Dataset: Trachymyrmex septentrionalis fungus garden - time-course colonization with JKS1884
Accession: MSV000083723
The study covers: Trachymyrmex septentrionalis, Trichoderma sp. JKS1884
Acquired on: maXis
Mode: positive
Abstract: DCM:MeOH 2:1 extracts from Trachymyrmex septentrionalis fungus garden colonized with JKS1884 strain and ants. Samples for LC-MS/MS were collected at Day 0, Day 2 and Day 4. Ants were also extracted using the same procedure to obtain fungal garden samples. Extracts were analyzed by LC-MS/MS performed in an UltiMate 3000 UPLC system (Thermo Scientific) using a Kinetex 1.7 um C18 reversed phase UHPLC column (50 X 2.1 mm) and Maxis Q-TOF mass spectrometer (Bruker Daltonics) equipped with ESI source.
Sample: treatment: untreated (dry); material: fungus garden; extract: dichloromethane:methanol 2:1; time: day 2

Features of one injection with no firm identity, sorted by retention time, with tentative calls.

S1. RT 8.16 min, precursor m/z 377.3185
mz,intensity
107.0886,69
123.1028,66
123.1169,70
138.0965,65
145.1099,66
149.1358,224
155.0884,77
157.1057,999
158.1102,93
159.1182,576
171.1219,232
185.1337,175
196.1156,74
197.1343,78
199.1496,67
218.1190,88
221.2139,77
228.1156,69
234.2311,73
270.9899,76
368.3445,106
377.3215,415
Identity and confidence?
The ion is C28H41+. A better scan would help confirm this. Some main peaks are unassigned, so the spectrum may be mixed.

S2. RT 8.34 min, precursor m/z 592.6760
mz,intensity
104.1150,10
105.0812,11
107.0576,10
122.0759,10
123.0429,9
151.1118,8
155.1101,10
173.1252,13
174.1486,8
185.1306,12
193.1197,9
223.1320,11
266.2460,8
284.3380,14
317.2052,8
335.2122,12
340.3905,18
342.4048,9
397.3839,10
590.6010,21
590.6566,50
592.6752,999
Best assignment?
The ion is C41H86N+. A better scan would help confirm this.

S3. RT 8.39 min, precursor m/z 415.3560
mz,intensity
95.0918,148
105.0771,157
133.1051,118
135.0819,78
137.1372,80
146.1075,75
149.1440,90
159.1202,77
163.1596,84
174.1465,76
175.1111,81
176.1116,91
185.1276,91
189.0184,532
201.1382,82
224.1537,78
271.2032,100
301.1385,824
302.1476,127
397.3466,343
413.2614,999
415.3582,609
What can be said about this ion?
Best ion formula, uncertain: C28H47O2+. Some main peaks are unassigned, so the spectrum may be mixed.

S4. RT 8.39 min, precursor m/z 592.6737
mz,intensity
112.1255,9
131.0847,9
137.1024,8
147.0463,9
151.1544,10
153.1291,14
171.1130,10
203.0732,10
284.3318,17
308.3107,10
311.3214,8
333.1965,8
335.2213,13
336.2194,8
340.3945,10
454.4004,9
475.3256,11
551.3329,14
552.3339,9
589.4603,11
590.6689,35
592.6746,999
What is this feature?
Best ion formula, uncertain: C41H86N+.

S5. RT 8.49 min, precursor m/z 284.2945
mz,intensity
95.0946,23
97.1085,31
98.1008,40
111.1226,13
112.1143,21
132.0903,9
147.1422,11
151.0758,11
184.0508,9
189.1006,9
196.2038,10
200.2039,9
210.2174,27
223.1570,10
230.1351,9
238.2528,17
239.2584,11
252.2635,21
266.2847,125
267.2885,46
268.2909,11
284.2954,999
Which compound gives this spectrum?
Likely formula C18H37NO ([M+H]+, ion C18H38NO+).

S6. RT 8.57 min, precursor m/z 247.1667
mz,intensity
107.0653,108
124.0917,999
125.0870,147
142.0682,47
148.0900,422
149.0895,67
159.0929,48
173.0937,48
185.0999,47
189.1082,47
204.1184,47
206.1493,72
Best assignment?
The ion is C12H19N6+. A better scan would help confirm this. Some main peaks are unassigned, so the spectrum may be mixed.

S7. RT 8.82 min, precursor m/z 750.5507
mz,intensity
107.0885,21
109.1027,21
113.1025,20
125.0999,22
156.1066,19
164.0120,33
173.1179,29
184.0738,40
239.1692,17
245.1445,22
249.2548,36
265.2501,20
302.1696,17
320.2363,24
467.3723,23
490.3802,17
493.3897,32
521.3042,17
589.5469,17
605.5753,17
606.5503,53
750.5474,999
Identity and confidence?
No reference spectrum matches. No formula scored well. By mass alone: 109.1027 C8H13+.

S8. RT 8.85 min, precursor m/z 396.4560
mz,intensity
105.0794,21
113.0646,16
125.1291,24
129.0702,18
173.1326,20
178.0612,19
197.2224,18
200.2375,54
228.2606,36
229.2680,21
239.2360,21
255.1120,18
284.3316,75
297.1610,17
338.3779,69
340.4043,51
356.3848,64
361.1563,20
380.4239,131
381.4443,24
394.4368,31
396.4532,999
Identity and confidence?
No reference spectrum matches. No formula scored well. By mass alone: 129.0702 C10H9+.
